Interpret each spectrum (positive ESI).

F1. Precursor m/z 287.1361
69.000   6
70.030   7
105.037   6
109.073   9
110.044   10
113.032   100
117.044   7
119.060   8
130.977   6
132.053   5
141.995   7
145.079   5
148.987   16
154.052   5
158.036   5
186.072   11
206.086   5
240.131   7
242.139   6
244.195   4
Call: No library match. No formula scored well. Fragments with one fitting formula: 119.060 C7H7N2+, 117.044 C7H5N2+. Retention time: 4.2 min.

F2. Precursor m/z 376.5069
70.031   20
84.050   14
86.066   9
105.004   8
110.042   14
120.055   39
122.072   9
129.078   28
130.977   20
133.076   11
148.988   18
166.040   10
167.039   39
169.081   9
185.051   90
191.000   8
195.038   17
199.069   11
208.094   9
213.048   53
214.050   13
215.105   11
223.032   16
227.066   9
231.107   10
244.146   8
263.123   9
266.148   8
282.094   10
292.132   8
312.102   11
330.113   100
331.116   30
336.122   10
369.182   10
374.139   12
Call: Reads as inorganic or metal-containing ion. This scan alone may not settle the call. Retention time: 4.1 min.

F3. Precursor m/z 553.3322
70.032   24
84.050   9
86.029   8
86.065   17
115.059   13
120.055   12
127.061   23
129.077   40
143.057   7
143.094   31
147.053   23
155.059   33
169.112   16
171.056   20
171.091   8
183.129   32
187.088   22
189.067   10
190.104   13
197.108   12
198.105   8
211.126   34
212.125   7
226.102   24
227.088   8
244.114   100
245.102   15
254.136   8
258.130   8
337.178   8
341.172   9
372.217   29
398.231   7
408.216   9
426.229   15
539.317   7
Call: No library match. No formula scored well. Fragments with one fitting formula: 171.091 C11H11N2+. Retention time: 2.6 min.

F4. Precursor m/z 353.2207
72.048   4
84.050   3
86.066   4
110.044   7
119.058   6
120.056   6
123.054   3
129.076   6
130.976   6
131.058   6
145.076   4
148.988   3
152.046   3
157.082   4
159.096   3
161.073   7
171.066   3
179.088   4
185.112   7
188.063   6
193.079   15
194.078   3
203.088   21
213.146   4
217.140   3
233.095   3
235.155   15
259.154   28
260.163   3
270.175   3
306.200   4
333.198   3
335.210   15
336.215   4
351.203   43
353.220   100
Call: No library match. No formula scored well. Mass differences fit H2O to 335.210. Fragments with one fitting formula: 145.076 C9H9N2+. Retention time: 4.1 min.

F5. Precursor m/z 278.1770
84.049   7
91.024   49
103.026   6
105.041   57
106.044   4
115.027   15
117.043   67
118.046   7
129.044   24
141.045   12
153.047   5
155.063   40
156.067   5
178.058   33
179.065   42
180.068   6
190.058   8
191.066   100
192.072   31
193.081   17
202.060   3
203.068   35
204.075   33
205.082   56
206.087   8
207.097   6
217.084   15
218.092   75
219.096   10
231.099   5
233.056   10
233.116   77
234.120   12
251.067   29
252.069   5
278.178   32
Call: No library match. No formula scored well. Retention time: 3.8 min.

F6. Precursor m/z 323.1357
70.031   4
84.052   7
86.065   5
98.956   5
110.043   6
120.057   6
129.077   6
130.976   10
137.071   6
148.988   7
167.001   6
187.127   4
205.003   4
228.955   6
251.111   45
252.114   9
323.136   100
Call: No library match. No formula scored well. Fragments with one fitting formula: 137.071 C7H9N2O+. Retention time: 4.4 min.

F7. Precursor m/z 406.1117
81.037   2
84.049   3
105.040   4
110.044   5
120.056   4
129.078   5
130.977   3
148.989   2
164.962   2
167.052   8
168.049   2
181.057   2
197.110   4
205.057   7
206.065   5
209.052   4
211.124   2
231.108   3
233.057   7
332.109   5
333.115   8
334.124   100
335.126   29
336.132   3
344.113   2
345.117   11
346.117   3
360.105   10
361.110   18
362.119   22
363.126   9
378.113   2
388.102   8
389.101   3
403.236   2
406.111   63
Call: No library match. No formula scored well. Retention time: 4.2 min.

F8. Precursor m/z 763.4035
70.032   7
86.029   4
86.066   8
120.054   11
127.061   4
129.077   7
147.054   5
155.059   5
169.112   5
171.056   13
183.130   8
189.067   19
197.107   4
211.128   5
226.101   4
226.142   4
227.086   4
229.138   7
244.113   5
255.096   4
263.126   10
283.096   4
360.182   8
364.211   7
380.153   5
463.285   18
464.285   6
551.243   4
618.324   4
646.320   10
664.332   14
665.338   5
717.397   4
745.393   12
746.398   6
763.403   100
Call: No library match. No formula scored well. Mass differences fit H2O to 745.393, CH2O2 to 717.397. Retention time: 4.0 min.

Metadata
Sample origin: Staphylococcus sp.
MS platform: impact HD
Setting: human skin isolate
Extract: SPE HLB, 100% MeOH elution
Material: culture extract of skin isolate
Medium: TSB
Dataset: Human Skin Microbiome Isolates
Accession: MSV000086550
